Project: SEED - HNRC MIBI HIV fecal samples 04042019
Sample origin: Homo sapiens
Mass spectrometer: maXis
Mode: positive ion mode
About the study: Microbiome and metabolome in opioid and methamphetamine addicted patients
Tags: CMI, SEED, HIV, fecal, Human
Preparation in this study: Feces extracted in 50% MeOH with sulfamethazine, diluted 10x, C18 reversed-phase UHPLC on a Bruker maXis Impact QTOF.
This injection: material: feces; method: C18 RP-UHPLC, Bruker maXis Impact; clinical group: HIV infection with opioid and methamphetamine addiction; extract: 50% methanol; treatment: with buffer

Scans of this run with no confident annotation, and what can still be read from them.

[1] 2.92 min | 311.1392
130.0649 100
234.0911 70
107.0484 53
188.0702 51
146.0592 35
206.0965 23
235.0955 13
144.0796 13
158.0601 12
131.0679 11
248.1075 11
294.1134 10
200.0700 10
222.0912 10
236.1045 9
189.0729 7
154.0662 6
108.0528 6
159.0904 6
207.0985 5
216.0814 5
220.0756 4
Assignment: Tentatively O=C(O)C(Cc1c[nH]c2ccccc12)NCc1ccc(O)cc1 or a related isomer (C18H18N2O3, [M+H]+). Estimated probability 0.51.
Candidates for C18H18N2O3 [M+H]+, with the chance of each: O=C(O)C(Cc1c[nH]c2ccccc12)NCc1ccc(O)cc1 (28%); O=C(O)C(Cc1c[nH]c2ccccc12)NCc1ccccc1O (4%); none of these (68%)
Peak formulas, by exact mass: 107.0484: C7H7O+; 130.0649: C9H8N+; 144.0796: C10H10N+; 146.0592: C9H8NO+; 158.0601: C10H8NO+; 159.0904: C10H11N2+; 188.0702: C11H10NO2+; 200.0700: C12H10NO2+; 206.0965: C15H12N+; 220.0756: C15H10NO+ loss of C3H9NO2; 222.0912: C15H12NO+ loss of C3H7NO2; 234.0911: C16H12NO+ loss of C2H7NO2

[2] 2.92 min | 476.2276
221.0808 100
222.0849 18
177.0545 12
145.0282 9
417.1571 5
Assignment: Ion formula probably C25H34NO8+. Estimated probability 0.62.
Peak formulas, by exact mass: 145.0282: C9H5O2+; 177.0545: C10H9O3+; 221.0808: C12H13O4+

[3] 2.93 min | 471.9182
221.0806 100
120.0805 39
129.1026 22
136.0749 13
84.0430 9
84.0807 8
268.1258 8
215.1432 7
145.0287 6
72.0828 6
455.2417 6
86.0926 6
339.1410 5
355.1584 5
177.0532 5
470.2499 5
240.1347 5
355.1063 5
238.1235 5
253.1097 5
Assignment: Small ions: 136.0749 C8H10NO+, 120.0805 C8H10N+, 84.0807 C5H10N+. Often a marker: 120.0805 (phenylalanine immonium); isomers are possible.

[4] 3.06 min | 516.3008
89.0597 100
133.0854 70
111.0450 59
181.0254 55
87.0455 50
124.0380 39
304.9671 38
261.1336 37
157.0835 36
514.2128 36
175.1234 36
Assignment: Ion formula probably C22H46NO12+. A better scan would help confirm this.

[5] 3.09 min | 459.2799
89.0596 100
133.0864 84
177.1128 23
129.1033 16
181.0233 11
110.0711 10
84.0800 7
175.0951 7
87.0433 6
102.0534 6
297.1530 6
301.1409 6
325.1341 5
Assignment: Small ions: 110.0711 C5H8N3+, 89.0596 C4H9O2+, 84.0800 C5H10N+. Often a marker: 89.0596 (polyethylene glycol unit); isomers are possible.

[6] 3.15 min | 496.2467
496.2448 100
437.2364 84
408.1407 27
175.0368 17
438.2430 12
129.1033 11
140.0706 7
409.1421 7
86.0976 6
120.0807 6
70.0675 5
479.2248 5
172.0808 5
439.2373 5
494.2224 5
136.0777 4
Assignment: Small ions: 140.0706 C7H10NO2+, 120.0807 C8H10N+.

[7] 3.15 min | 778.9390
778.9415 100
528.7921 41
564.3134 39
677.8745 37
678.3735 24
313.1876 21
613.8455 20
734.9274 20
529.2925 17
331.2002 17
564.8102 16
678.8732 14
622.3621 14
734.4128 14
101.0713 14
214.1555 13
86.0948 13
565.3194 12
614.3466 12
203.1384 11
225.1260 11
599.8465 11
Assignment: Unassigned.

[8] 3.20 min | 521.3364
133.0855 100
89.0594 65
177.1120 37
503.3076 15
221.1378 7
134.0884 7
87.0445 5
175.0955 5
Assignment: Likely undecaethylene glycol, OCCOCCOCCOCCOCCOCCOCCOCCOCCOCCOCCO (C22H46O12, [M+NH4]+). The selected precursor is its M+1 isotope peak. Estimated probability 0.79.
